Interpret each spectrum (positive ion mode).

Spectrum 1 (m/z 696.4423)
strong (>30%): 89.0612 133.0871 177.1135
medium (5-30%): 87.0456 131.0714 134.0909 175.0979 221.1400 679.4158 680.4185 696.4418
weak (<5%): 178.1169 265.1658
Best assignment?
[M+NH4]+ of C30H62O16, probably HO-PEG15-OH, OCCOCCOCCOCCOCCOCCOCCOCCOCCOCCOCCOCCOCCOCCOCCO. A better scan would help confirm this. Observed at 212 s.
Possible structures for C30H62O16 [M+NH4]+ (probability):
- HO-PEG15-OH, OCCOCCOCCOCCOCCOCCOCCOCCOCCOCCOCCOCCOCCOCCOCCO (0.74)
- other (0.26)
Fragment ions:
- 87.0456 = C4H7O2+
- 89.0612 = C4H9O2+ (*CCOCCO)
- 131.0714 = C6H11O3+
- 133.0871 = C6H13O3+ (*CCOCCOCCO)
- 175.0979 = C8H15O4+
- 177.1135 = C8H17O4+ (*CCOCCOCCOCCO)
- 221.1400 = C10H21O5+ (*CCOCCOCCOCCOCCO)
- 265.1658 = C12H25O6+ (*CCOCCOCCOCCOCCOCCO)
- 679.4158 = C30H63O16+ loss of NH3
- 696.4418 = C30H66NO16+ precursor

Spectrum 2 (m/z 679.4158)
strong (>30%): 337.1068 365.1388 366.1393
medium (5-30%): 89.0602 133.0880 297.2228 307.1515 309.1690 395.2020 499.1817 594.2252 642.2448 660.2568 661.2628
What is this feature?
The ion is C30H63O16+. A better scan would help confirm this. Observed at 214 s.

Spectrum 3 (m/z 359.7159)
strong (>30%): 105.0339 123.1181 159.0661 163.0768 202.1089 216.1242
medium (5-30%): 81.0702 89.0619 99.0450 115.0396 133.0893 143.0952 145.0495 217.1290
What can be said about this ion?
Small ions: 123.1181 C9H15+, 89.0619 C4H9O2+. Often a marker: 89.0619 (polyethylene glycol unit); isomers are possible. Observed at 215 s.

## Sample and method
Source: Homo sapiens
Mass spectrometer: maXis
Preparation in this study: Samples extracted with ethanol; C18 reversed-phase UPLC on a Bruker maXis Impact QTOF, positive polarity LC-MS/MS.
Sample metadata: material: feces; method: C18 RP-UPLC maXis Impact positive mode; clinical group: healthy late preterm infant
